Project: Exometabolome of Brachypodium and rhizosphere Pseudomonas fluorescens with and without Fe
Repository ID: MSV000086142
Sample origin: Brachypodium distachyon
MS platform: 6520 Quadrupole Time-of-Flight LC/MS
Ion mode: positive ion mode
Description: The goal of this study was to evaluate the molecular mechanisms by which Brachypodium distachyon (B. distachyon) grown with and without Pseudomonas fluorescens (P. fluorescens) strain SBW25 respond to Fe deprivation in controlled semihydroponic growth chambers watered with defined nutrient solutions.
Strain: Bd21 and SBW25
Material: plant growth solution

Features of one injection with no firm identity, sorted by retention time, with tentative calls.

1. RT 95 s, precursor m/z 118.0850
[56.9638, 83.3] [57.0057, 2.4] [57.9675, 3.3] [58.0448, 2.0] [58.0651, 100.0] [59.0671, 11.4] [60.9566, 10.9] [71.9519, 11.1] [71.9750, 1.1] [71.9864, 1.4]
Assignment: Ion formula C5H12NO2+; adduct and structure open. Much of the strong signal is not assigned to this ion.

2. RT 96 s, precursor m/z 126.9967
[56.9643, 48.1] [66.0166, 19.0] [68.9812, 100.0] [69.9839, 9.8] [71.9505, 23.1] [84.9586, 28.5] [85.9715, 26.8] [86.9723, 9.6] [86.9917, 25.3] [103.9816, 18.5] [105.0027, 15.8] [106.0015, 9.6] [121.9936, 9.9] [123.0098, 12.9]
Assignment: Likely inorganic or metal-containing ion.

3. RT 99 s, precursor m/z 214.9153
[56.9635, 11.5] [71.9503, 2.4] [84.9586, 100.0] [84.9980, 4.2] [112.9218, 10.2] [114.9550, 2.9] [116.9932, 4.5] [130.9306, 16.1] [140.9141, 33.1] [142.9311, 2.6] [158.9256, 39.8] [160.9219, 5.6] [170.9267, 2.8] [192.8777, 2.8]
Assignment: Likely inorganic or metal-containing ion.

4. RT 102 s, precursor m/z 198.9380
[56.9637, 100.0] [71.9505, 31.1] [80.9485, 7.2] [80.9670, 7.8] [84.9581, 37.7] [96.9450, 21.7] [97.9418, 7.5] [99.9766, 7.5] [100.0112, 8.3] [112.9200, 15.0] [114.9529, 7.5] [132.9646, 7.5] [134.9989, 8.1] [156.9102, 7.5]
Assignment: Likely inorganic or metal-containing ion.

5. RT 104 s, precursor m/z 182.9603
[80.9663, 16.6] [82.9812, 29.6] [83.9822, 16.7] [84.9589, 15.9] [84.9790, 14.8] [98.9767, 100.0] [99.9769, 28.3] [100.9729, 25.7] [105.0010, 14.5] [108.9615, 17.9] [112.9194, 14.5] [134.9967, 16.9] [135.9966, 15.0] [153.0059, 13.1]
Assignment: Likely inorganic or metal-containing ion. A better scan would help confirm this.

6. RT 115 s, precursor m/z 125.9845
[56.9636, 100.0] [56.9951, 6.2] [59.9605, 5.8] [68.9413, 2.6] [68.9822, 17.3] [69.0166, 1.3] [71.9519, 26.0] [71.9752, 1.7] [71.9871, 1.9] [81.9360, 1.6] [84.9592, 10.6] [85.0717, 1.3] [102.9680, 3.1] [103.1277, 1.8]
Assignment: Likely inorganic or metal-containing ion.

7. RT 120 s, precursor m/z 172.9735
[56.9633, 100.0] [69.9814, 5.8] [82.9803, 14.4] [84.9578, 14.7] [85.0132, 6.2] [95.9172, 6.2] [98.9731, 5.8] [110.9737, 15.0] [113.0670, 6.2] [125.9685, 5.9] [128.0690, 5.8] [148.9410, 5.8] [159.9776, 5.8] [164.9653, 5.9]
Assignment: Likely inorganic or metal-containing ion. A better scan would help confirm this.

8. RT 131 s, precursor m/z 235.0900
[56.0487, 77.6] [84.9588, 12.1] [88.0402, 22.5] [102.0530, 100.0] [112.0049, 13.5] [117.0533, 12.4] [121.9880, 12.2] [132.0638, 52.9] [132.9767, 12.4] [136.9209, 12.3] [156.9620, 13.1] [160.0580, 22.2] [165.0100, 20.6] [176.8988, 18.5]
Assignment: Likely formula C8H14N2O6 ([M+H]+, ion C8H15N2O6+).

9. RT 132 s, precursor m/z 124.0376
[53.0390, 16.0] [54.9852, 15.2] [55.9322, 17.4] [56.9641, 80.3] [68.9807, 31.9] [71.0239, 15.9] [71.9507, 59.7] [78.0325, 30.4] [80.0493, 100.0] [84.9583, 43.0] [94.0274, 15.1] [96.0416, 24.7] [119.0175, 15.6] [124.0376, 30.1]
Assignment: [M+H]+ of C6H5NO2; best candidate, uncertain: nicotinic acid, O=C(O)c1cccnc1. Much of the strong signal is not assigned to this ion.

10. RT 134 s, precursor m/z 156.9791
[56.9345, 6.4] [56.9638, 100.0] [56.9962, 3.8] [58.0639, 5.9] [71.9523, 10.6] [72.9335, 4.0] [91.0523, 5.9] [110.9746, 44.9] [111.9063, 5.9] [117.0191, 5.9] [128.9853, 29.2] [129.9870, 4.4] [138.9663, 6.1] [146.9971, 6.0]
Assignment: Likely inorganic or metal-containing ion.

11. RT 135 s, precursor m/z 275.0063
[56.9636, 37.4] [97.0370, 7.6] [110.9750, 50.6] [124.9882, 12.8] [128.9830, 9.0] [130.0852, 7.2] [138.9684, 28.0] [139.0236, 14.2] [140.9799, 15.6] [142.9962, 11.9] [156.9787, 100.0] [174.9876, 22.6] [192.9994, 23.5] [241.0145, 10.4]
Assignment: Small ions: 142.9962 C5H3O5+.

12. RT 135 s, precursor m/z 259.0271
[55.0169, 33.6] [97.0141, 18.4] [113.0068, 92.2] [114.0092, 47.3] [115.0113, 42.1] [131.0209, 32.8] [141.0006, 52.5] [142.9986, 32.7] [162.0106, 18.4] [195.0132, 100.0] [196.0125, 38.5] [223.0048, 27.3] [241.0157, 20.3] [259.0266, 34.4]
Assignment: Losses from the precursor: H2O to 241.0157. Small ions: 55.0169 C3H3O+.

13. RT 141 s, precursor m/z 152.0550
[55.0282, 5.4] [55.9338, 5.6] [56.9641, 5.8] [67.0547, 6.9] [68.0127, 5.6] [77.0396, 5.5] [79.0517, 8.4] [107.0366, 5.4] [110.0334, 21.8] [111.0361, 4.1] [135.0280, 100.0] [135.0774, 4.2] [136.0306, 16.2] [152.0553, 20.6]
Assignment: Ion formula C5H6N5O+; adduct and structure open. A better scan would help confirm this.
Peaks:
  152.0553 C5H6N5O+ precursor
  135.0280 C5H3N4O+
  110.0334 C4H4N3O+
  68.0127 C3H2NO+
  55.0282 C2H3N2+

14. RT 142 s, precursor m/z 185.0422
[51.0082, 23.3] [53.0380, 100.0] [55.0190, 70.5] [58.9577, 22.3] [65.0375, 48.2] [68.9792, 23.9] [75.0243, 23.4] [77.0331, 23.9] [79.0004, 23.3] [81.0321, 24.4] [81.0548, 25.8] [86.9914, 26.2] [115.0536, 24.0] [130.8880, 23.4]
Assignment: Ion formula C8H9O5+; adduct and structure open. A better scan would help confirm this.

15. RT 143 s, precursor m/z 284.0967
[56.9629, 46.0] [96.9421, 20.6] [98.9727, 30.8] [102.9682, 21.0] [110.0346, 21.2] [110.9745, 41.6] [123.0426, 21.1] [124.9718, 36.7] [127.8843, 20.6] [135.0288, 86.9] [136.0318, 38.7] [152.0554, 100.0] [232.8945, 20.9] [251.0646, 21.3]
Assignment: Likely formula C10H13N5O5 ([M+H]+, ion C10H14N5O5+). Much of the strong signal is not assigned to this ion.

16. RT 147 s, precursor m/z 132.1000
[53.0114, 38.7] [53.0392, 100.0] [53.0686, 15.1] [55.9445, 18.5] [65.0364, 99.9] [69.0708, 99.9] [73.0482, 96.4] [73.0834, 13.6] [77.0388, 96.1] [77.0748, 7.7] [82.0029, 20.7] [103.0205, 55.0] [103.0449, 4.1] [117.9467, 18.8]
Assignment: No confident match or formula.

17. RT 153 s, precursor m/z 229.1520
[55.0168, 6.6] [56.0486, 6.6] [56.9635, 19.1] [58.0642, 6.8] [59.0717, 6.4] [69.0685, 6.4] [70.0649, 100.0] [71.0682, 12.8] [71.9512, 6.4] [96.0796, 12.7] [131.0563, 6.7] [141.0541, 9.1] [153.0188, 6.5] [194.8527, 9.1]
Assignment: Likely formula C11H20N2O3 ([M+H]+, ion C11H21N2O3+). Likely class: Carboxylic acids and derivatives.
Peaks:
  141.0541 C7H9O3+
  96.0796 C6H10N+
  70.0649 C4H8N+
  69.0685 C5H9+
  58.0642 C3H8N+
  56.0486 C3H6N+
  55.0168 C3H3O+

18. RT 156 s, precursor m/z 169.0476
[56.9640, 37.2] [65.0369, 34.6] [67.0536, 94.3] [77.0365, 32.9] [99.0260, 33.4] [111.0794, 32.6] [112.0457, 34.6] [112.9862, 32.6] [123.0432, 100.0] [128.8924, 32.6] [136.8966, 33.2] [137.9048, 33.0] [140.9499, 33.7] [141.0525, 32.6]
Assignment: Ion formula C8H9O4+; adduct and structure open. Much of the strong signal is not assigned to this ion.

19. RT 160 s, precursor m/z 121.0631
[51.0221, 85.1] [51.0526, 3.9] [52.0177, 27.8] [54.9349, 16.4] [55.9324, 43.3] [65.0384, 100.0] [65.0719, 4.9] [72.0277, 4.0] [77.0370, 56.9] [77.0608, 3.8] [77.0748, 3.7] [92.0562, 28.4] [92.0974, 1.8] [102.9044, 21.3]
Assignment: Ion formula probably C8H9O+.
Peaks:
  77.0370 C6H5+
  65.0384 C5H5+
  51.0221 C4H3+

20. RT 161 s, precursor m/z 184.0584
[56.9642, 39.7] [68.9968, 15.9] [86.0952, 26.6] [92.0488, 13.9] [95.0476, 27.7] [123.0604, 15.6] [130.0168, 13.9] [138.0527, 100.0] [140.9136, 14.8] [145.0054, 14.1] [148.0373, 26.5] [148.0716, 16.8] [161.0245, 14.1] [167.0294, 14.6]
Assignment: Likely formula C8H9NO4 ([M+H]+, ion C8H10NO4+).

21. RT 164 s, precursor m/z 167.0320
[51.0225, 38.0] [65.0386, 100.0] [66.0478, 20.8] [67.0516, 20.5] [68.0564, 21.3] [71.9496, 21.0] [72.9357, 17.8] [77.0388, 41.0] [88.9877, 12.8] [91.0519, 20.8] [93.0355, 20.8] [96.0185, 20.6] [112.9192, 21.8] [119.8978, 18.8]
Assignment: Likely formula C8H6O4 ([M+H]+, ion C8H7O4+).

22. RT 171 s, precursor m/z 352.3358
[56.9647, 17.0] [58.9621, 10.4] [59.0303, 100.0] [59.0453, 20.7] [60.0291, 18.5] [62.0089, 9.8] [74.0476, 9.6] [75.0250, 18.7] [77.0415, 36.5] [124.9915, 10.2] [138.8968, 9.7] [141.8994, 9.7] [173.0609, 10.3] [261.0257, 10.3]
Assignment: No confident match or formula.

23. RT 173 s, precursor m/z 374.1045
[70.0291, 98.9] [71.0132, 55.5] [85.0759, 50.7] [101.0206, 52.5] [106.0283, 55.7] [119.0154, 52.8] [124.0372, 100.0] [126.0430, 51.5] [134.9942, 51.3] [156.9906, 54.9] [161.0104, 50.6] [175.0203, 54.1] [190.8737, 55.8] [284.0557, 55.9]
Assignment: Ion formula probably C15H20NO10+. A better scan would help confirm this. Much of the strong signal is not assigned to this ion.

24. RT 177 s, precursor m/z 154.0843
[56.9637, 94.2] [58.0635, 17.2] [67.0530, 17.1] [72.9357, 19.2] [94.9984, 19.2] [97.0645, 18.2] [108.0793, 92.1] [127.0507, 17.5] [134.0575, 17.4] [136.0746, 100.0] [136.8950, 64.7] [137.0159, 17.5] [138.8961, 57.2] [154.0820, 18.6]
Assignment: Ion formula C8H12NO2+; adduct and structure open. Much of the strong signal is not assigned to this ion.

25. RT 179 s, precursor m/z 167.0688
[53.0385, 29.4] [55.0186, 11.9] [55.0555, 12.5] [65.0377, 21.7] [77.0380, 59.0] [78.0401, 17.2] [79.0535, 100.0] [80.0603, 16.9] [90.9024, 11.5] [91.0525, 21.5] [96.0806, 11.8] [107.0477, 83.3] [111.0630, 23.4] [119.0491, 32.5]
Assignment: Likely formula C9H10O3 ([M+H]+, ion C9H11O3+).
Peaks:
  119.0491 C8H7O+
  107.0477 C7H7O+
  91.0525 C7H7+
  79.0535 C6H7+
  77.0380 C6H5+
  65.0377 C5H5+
  53.0385 C4H5+

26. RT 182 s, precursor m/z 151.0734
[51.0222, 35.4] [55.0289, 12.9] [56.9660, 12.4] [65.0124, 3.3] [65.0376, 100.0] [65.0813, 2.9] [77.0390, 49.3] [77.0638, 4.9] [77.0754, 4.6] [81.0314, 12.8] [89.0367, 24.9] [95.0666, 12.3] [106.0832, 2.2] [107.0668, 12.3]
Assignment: Likely formula C9H10O2 ([M+H]+, ion C9H11O2+).
Peaks:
  77.0390 C6H5+
  65.0376 C5H5+
  51.0222 C4H3+

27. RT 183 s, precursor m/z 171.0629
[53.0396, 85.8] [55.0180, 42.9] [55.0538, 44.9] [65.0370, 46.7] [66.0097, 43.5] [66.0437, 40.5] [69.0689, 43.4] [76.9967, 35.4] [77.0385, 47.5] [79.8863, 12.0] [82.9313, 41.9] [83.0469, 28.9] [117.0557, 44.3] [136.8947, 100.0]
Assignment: Ion formula probably C8H11O4+. A better scan would help confirm this.

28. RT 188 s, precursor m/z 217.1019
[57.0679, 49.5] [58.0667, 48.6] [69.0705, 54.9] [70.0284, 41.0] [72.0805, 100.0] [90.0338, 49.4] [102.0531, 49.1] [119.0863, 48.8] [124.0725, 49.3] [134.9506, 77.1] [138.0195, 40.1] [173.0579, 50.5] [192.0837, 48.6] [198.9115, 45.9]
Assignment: Small ions: 72.0805 C4H10N+, 70.0284 C3H4NO+.

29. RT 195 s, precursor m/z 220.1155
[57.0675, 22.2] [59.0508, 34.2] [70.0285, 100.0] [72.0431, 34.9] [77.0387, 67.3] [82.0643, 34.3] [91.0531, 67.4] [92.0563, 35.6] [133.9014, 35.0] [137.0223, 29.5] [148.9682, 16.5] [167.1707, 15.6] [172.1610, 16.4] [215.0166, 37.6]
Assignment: Tentatively pantothenic acid, CC(C)(CO)C(O)C(=O)NCCC(=O)O or a related isomer (C9H17NO5, [M+H]+).
Candidates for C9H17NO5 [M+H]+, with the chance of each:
  pantothenic acid, CC(C)(CO)C(O)C(=O)NCCC(=O)O 0.44
  none of these 0.56
Peaks:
  91.0531 C7H7+
  82.0643 C5H8N+
  77.0387 C6H5+
  72.0431 C3H6NO+
  70.0285 C3H4NO+
